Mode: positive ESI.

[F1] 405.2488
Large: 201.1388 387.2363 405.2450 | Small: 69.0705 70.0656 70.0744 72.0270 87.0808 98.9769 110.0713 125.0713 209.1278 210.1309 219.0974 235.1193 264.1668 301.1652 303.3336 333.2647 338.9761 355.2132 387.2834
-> Small ions: 125.0713 C6H9N2O+, 110.0713 C5H8N3+, 87.0808 C5H11O+, 70.0656 C4H8N+, 69.0705 C5H9+. No formula scored well. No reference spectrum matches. It comes off at 120 s.

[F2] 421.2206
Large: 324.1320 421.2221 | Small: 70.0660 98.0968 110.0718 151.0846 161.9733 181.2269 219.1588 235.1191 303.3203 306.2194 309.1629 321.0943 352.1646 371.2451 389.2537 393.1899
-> Neutral losses: C2H4 to 393.1899. Small ions: 110.0718 C5H8N3+, 98.0968 C6H12N+. No formula scored well. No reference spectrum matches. It comes off at 114 s.

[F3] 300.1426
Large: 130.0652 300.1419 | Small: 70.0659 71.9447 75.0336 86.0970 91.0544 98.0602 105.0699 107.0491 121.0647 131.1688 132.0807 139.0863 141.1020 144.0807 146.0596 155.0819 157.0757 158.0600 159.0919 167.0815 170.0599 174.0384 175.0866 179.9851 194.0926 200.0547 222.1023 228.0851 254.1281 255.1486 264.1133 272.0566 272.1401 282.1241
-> Small ions: 155.0819 C7H11N2O2+, 132.0807 C9H10N+, 130.0652 C9H8N+, 86.0970 C5H12N+. No formula scored well. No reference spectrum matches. It comes off at 112 s.

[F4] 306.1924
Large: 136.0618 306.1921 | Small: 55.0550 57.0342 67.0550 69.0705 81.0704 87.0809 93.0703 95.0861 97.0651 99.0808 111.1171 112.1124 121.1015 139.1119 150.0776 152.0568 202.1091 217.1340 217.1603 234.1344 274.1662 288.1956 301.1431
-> Small ions: 139.1119 C9H15O+, 136.0618 C5H6N5+, 69.0705 C5H9+. Candidate ion formulas, none certain: C15H24N5O2+ 0.32. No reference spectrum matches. It comes off at 132 s.

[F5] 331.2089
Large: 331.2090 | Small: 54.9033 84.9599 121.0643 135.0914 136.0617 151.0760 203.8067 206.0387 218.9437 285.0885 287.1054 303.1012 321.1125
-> No formula scored well. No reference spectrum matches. It comes off at 116 s.

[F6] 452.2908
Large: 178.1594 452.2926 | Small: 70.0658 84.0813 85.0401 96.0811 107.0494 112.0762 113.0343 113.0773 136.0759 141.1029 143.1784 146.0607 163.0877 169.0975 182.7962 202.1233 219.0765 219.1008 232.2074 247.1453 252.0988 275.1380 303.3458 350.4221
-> Small ions: 169.0975 C8H13N2O2+, 141.1029 C7H13N2O+, 136.0759 C8H10NO+, 112.0762 C6H10NO+, 107.0494 C7H7O+, 96.0811 C6H10N+, 85.0401 C3H5N2O+, 84.0813 C5H10N+, 70.0658 C4H8N+. No formula scored well. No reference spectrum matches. It comes off at 133 s.

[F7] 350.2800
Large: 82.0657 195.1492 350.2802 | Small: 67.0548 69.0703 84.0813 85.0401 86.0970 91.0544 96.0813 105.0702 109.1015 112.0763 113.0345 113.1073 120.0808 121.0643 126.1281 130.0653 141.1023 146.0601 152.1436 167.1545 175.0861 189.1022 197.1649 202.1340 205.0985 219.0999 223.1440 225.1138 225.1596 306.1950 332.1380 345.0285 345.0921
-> Small ions: 167.1545 C10H19N2+, 152.1436 C10H18N+, 141.1023 C7H13N2O+, 130.0653 C9H8N+, 126.1281 C8H16N+, 120.0808 C8H10N+, 113.1073 C6H13N2+, 113.0345 C4H5N2O2+, 112.0763 C6H10NO+, 109.1015 C8H13+, 105.0702 C8H9+, 86.0970 C5H12N+, 85.0401 C3H5N2O+, 84.0813 C5H10N+, 82.0657 C5H8N+, 69.0703 C5H9+. No formula scored well. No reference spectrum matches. It comes off at 124 s.

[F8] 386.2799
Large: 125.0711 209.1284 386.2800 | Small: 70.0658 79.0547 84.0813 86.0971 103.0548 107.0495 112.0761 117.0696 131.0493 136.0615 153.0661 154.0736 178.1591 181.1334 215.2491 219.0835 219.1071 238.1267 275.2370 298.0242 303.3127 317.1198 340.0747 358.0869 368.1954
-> Candidate ion formulas, none certain: C23H36N3O2+ 0.52. If right, neutral C23H35N3O2, [M+H]+. If C23H36N3O2+: fragment formulas: 209.1284 C11H17N2O2+, 181.1334 C10H17N2O+, 178.1591 C12H20N+, 153.0661 C7H9N2O2+, 131.0493 C9H7O+, 125.0711 C6H9N2O+, 112.0761 C6H10NO+, 107.0495 C7H7O+, 103.0548 C8H7+, 84.0813 C5H10N+, 70.0658 C4H8N+. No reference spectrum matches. It comes off at 130 s.

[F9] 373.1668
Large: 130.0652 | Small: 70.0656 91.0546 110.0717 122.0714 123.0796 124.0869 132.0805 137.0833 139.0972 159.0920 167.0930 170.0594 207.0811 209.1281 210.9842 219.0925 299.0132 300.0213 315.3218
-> Small ions: 130.0652 C9H8N+, 124.0869 C6H10N3+, 122.0714 C6H8N3+, 110.0717 C5H8N3+, 70.0656 C4H8N+. No formula scored well. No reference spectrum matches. It comes off at 118 s.

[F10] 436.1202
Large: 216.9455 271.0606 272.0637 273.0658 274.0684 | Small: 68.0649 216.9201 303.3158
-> Neutral losses: C6H10O5 to 274.0684. No formula scored well. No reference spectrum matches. It comes off at 124 s.

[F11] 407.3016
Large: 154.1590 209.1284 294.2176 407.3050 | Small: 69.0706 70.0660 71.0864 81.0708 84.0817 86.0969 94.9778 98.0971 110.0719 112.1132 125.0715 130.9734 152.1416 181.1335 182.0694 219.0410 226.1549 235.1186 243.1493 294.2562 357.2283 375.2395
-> Tentative composition C22H39N4O3+. It comes off at 117 s.
Fragment ions: 407.3050 precursor; 294.2176 C16H28N3O2+; 235.1186 C11H15N4O2+; 226.1549 C11H20N3O2+; 209.1284 C11H17N2O2+; 154.1590 C10H20N+; 125.0715 C6H9N2O+; 98.0971 C6H12N+; 86.0969 C5H12N+; 84.0817 C5H10N+; 71.0864 C5H11+; 70.0660 C4H8N+; 69.0706 C5H9+

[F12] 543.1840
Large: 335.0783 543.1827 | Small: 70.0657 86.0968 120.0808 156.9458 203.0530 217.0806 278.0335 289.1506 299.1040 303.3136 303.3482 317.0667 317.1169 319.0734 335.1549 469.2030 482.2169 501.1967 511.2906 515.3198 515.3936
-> Small ions: 120.0808 C8H10N+, 86.0968 C5H12N+, 70.0657 C4H8N+. No formula scored well. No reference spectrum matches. It comes off at 132 s.

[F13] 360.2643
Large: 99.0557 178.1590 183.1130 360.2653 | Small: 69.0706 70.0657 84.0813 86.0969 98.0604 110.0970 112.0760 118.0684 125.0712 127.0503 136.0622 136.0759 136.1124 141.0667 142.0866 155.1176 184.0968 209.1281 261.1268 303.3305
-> Small ions: 142.0866 C7H12NO2+, 141.0667 C6H9N2O2+, 136.1124 C9H14N+, 136.0622 C5H6N5+, 127.0503 C5H7N2O2+, 125.0712 C6H9N2O+, 112.0760 C6H10NO+, 110.0970 C7H12N+, 99.0557 C4H7N2O+, 98.0604 C5H8NO+, 86.0969 C5H12N+, 84.0813 C5H10N+, 70.0657 C4H8N+. Candidate ion formulas, none certain: C21H34N3O2+ 0.30. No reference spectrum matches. It comes off at 118 s.

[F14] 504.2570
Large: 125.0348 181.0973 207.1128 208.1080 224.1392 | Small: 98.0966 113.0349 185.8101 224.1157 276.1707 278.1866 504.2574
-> Small ions: 125.0348 C5H5N2O2+, 113.0349 C4H5N2O2+, 98.0966 C6H12N+. No formula scored well. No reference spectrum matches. It comes off at 131 s.

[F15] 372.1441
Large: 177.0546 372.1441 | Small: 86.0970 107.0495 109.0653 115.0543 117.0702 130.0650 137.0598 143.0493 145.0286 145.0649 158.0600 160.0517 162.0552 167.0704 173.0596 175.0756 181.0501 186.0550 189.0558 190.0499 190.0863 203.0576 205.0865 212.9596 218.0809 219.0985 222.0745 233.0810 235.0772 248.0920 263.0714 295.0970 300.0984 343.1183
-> Likely formula C20H21NO6 ([M+H]+, ion C20H22NO6+). It comes off at 129 s.
Fragment ions: 372.1441 precursor; 343.1183 C19H19O6+; 295.0970 C18H15O4+; 263.0714 C17H11O3+; 248.0920 C13H14NO4+; 233.0810 C13H13O4+; 218.0809 C12H12NO3+; 205.0865 C12H13O3+; 203.0576 C11H9NO3+•; 190.0863 C11H12NO2+; 190.0499 C10H8NO3+; 189.0558 C11H9O3+; 186.0550 C11H8NO2+; 181.0501 C9H9O4+; 177.0546 C10H9O3+; 175.0756 C11H11O2+; 173.0596 C11H9O2+; 167.0704 C9H11O3+; 162.0552 C9H8NO2+; 158.0600 C10H8NO+; 145.0649 C10H9O+; 145.0286 C9H5O2+; 143.0493 C10H7O+; 137.0598 C8H9O2+; 130.0650 C9H8N+; 117.0702 C9H9+; 115.0543 C9H7+; 109.0653 C7H9O+; 107.0495 C7H7O+; 86.0970 C5H12N+

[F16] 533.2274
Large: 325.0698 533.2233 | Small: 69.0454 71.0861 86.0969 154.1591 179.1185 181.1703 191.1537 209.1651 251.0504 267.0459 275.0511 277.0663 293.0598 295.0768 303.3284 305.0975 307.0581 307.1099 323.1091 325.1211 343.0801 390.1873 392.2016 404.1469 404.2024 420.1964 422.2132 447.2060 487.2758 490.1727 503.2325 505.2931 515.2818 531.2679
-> Small ions: 154.1591 C10H20N+, 86.0969 C5H12N+. No formula scored well. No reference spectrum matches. It comes off at 127 s.

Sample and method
Organism: Staphylococcus
Mass spectrometer: Q Exactive HF
Preparation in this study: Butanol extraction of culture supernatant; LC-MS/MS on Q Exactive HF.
Medium: BM
Project: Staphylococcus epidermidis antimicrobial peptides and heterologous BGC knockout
Keywords: Antimicrobial Peptides, Non-targeted Metabolomics
